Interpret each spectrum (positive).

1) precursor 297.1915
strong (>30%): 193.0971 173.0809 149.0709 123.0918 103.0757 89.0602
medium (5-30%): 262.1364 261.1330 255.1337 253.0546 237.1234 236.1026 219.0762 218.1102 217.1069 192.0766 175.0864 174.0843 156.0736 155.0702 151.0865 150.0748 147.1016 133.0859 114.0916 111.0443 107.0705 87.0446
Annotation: Ion C13H29O7+, likely [M+H]+ of C13H28O7; structure open. Much of the strong signal is not assigned to this ion. RT = 2.1 min

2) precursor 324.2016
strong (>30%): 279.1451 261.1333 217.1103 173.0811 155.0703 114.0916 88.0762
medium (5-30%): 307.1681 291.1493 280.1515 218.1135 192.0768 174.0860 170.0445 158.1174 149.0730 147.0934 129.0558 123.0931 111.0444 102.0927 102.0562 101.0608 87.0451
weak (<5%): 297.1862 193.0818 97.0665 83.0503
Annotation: Ion formula C14H30NO7+; adduct and structure open. This scan alone may not settle the call. Estimated probability 0.92. RT = 2.1 min.
Annotated peaks: 83.0503: C5H7O+; 87.0451: C4H7O2+; 97.0665: C6H9O+; 101.0608: C5H9O2+; 111.0444: C6H7O2+; 129.0558: C6H9O3+; 158.1174: C8H16NO2+; 170.0445: C7H8NO4+; 261.1333: C12H21O6+ loss of C2H9NO; 279.1451: C12H23O7+ loss of C2H7N

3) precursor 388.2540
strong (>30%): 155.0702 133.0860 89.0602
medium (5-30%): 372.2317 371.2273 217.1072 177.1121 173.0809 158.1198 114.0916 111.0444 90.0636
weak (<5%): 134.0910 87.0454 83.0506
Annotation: [M+NH4]+ of C16H34O9; best candidate, uncertain: Octaethylene glycol, OCCOCCOCCOCCOCCOCCOCCOCCO. Estimated probability 0.54. RT = 2.0 min.
Ranked candidates for C16H34O9 [M+NH4]+: Octaethylene glycol, OCCOCCOCCOCCOCCOCCOCCOCCO, p=54%; other, p=46%
Annotated peaks: 83.0506: C5H7O+; 87.0454: C4H7O2+; 89.0602: C4H9O2+; 111.0444: C6H7O2+; 133.0860: C6H13O3+; 177.1121: C8H17O4+; 371.2273: C16H35O9+ loss of NH3

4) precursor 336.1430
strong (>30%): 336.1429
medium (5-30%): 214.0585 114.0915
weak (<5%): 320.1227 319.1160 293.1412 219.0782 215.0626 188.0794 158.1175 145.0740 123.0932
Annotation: Ion C16H19N5NaO2+, likely [M+Na]+ of C16H19N5O2; structure open. Estimated probability 0.89. RT = 2.1 min.
Annotated peaks: 114.0915: C6H12NO+; 123.0932: C7H11N2+; 158.1175: C8H16NO2+; 188.0794: C8H11N3NaO+; 214.0585: C9H9N3NaO2+; 319.1160: C16H16N4NaO2+ loss of NH3; 336.1429: precursor

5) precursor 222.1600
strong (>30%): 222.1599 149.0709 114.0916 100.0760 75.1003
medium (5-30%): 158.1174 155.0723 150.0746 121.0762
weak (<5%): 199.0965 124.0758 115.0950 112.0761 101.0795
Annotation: Ion C12H20N3O+, likely [M+H]+ of C12H19N3O; structure open. Estimated probability 0.87. RT = 2.1 min.
Ranked candidates for C12H19N3O [M+H]+: 3-(5-amino-2-methylphenyl)-1,1-diethylurea, CCN(CC)C(=O)Nc1cc(N)ccc1C, p=5%; 3-(3-amino-4-methylphenyl)-1,1-diethylurea, CCN(CC)C(=O)Nc1ccc(C)c(N)c1, p=5%; 3-(3-amino-2-methylphenyl)-1,1-diethylurea, CCN(CC)C(=O)Nc1cccc(N)c1C, p=4%; other, p=86%
Annotated peaks: 100.0760: C5H10NO+; 112.0761: C6H10NO+; 114.0916: C6H12NO+; 121.0762: C7H9N2+; 124.0758: C7H10NO+ loss of C5H10N2; 149.0709: C8H9N2O+ loss of C4H11N; 222.1599: precursor

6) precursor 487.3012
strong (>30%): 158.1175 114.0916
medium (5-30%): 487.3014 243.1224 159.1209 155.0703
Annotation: Formula candidates: C24H43N2O8+ 0.34. RT = 2.0 min

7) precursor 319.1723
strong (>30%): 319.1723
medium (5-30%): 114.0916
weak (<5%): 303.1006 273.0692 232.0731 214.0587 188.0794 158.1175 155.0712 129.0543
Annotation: Ion formula C13H28NaO7+; adduct and structure open. This ion alone may not settle the call. RT = 2.0 min

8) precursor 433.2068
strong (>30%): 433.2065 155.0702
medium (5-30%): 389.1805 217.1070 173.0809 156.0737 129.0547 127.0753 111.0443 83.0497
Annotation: [M+H]+ of C20H32O10; best candidate, uncertain: 1,4,7,14,17,20-hexaoxacyclohexacosane-8,13,21,26-tetrone, O=C1CCCCC(=O)OCCOCCOC(=O)CCCCC(=O)OCCOCCO1. Estimated probability 0.67. RT = 2.1 min.
Ranked candidates for C20H32O10 [M+H]+: 1,4,7,14,17,20-hexaoxacyclohexacosane-8,13,21,26-tetrone, O=C1CCCCC(=O)OCCOCCOC(=O)CCCCC(=O)OCCOCCO1, p=67%; other, p=33%
Annotated peaks: 83.0497: C5H7O+; 111.0443: C6H7O2+; 127.0753: C7H11O2+; 129.0547: C6H9O3+; 217.1070: C10H17O5+; 389.1805: C18H29O9+ loss of C2H4O; 433.2065: precursor

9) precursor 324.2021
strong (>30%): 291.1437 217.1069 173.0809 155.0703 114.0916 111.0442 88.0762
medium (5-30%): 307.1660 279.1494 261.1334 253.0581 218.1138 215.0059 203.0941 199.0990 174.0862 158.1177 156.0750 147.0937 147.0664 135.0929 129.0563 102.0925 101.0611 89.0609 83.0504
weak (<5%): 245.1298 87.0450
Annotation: Best ion formula, uncertain: C14H30NO7+. This scan alone may not settle the call. Estimated probability 0.90. RT = 2.0 min.
Annotated peaks: 83.0504: C5H7O+; 87.0450: C4H7O2+; 89.0609: C4H9O2+; 101.0611: C5H9O2+; 111.0442: C6H7O2+; 129.0563: C6H9O3+; 147.0664: C6H11O4+; 158.1177: C8H16NO2+; 261.1334: C12H21O6+ loss of C2H9NO

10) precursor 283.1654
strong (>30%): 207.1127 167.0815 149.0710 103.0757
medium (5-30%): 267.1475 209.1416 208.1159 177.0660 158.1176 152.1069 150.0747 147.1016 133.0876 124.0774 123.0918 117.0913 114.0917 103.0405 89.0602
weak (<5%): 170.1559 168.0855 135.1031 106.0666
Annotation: Best ion formula, uncertain: C14H23N2O4+. Estimated probability 0.53. RT = 2.0 min.
Annotated peaks: 103.0405: C4H7O3+; 103.0757: C5H11O2+; 106.0666: C7H8N+; 114.0917: C6H12NO+; 117.0913: C6H13O2+; 123.0918: C7H11N2+; 124.0774: C7H10NO+; 135.1031: C6H15O3+; 147.1016: C7H15O3+; 149.0710: C8H9N2O+; 152.1069: C9H14NO+; 158.1176: C8H16NO2+; 167.0815: C8H11N2O2+; 170.1559: C10H20NO+; 207.1127: C11H15N2O2+ loss of C3H8O2

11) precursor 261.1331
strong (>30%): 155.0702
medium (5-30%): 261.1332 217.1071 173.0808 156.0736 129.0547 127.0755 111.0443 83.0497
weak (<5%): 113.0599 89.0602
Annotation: Probably not a sample metabolite as such: magnesium adduct ion, MgC12H19N3O2+. Estimated probability 0.65. RT = 2.1 min

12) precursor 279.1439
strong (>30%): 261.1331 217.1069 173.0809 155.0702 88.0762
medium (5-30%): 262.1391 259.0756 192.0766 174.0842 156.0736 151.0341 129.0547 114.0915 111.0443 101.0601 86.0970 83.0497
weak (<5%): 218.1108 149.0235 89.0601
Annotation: Tentatively O=C(CCCCC(=O)OCCOCCO)OCCO or a related isomer (C12H22O7, [M+H]+). Estimated probability 0.52. RT = 2.0 min.
Ranked candidates for C12H22O7 [M+H]+: O=C(CCCCC(=O)OCCOCCO)OCCO, p=27%; 6-[2-[2-(2-hydroxyethoxy)ethoxy]ethoxy]-6-oxohexanoic acid, O=C(O)CCCCC(=O)OCCOCCOCCO, p=3%; other, p=70%
Annotated peaks: 83.0497: C5H7O+; 89.0601: C4H9O2+; 101.0601: C5H9O2+; 111.0443: C6H7O2+; 129.0547: C6H9O3+; 149.0235: C8H5O3+; 217.1069: C10H17O5+ loss of C2H6O2; 261.1331: C12H21O6+ loss of H2O

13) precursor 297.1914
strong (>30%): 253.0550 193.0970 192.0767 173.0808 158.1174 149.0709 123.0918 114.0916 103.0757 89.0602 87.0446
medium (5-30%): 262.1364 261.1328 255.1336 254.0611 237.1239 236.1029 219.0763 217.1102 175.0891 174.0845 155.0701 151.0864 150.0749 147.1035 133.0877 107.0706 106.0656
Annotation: Ion C13H29O7+, likely [M+H]+ of C13H28O7; structure open. Much of the strong signal is not assigned to this ion. RT = 2.0 min

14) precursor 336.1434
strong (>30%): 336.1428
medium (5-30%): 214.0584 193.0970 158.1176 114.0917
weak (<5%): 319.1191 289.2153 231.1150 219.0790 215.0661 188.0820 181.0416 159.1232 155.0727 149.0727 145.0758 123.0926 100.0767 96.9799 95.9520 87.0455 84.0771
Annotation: Best ion formula, uncertain: C16H19N5NaO2+. This scan alone may not settle the call. Estimated probability 0.70. RT = 2.0 min.
Annotated peaks: 87.0455: C4H7O2+; 100.0767: C5H10NO+; 114.0917: C6H12NO+; 123.0926: C7H11N2+; 145.0758: C9H9N2+; 149.0727: C8H9N2O+; 158.1176: C8H16NO2+; 188.0820: C10H10N3O+; 214.0584: C9H9N3NaO2+; 231.1150: C13H15N2O2+; 319.1191: C16H16N4NaO2+ loss of NH3; 336.1428: precursor

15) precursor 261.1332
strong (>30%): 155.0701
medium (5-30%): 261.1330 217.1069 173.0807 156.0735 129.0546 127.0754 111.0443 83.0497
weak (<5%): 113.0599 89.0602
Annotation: Probably not a sample metabolite as such: magnesium adduct ion, MgC12H19N3O2+. Estimated probability 0.65. RT = 2.1 min

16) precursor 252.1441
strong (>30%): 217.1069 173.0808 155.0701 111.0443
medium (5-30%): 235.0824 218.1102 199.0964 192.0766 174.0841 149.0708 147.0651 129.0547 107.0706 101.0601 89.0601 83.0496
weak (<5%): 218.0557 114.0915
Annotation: Tentatively 6-[2-(2-hydroxyethoxy)ethoxy]-6-oxohexanoic acid, O=C(O)CCCCC(=O)OCCOCCO or a related isomer (C10H18O6, [M+NH4]+). Estimated probability 0.52. RT = 2.0 min.
Ranked candidates for C10H18O6 [M+NH4]+: 6-[2-(2-hydroxyethoxy)ethoxy]-6-oxohexanoic acid, O=C(O)CCCCC(=O)OCCOCCO, p=41%; bis(2-hydroxyethyl) hexanedioate, O=C(CCCCC(=O)OCCO)OCCO, p=22%; bis(2-hydroxyethyl) 3-methylpentanedioate, CC(CC(=O)OCCO)CC(=O)OCCO, p=4%; other, p=33%
Annotated peaks: 83.0496: C5H7O+; 89.0601: C4H9O2+; 101.0601: C5H9O2+; 107.0706: C4H11O3+; 111.0443: C6H7O2+; 129.0547: C6H9O3+; 147.0651: C6H11O4+; 199.0964: C10H15O4+ loss of 2 H2O + NH3; 217.1069: C10H17O5+ loss of H2O + NH3

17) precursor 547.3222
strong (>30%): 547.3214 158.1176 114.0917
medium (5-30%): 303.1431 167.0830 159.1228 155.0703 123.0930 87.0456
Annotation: Small ions: 123.0930 C7H11N2+, 87.0456 C4H7O2+. Formula candidates: C30H47N2O5S+ 0.09. RT = 2.0 min

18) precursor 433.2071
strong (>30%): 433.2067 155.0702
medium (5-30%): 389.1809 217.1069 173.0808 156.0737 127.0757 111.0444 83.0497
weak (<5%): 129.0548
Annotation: [M+H]+ of C20H32O10; best candidate, uncertain: 1,4,7,14,17,20-hexaoxacyclohexacosane-8,13,21,26-tetrone, O=C1CCCCC(=O)OCCOCCOC(=O)CCCCC(=O)OCCOCCO1. Likely class: Carboxylic acids and derivatives. Estimated probability 0.67. RT = 2.0 min.
Ranked candidates for C20H32O10 [M+H]+: 1,4,7,14,17,20-hexaoxacyclohexacosane-8,13,21,26-tetrone, O=C1CCCCC(=O)OCCOCCOC(=O)CCCCC(=O)OCCOCCO1, p=67%; other, p=33%
Annotated peaks: 83.0497: C5H7O+; 111.0444: C6H7O2+; 127.0757: C7H11O2+; 129.0548: C6H9O3+; 217.1069: C10H17O5+; 389.1809: C18H29O9+ loss of C2H4O; 433.2067: precursor

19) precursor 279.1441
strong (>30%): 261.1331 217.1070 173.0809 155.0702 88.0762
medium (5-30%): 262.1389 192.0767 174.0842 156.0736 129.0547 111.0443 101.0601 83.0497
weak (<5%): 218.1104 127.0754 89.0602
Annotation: Tentatively O=C(CCCCC(=O)OCCOCCO)OCCO or a related isomer (C12H22O7, [M+H]+). Estimated probability 0.52. RT = 2.1 min.
Ranked candidates for C12H22O7 [M+H]+: O=C(CCCCC(=O)OCCOCCO)OCCO, p=27%; 6-[2-[2-(2-hydroxyethoxy)ethoxy]ethoxy]-6-oxohexanoic acid, O=C(O)CCCCC(=O)OCCOCCOCCO, p=3%; other, p=70%
Annotated peaks: 83.0497: C5H7O+; 89.0602: C4H9O2+; 101.0601: C5H9O2+; 111.0443: C6H7O2+; 127.0754: C7H11O2+; 129.0547: C6H9O3+; 217.1070: C10H17O5+ loss of C2H6O2; 261.1331: C12H21O6+ loss of H2O

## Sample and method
Organism or sample type: Homo sapiens
Acquired on: Q Exactive
Preparation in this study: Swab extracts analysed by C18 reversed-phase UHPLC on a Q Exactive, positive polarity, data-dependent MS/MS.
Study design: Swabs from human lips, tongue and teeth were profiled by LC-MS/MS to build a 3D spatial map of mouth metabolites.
Material: mouth swab
Method: C18 RP-UHPLC, Q Exactive, positive mode
Dataset: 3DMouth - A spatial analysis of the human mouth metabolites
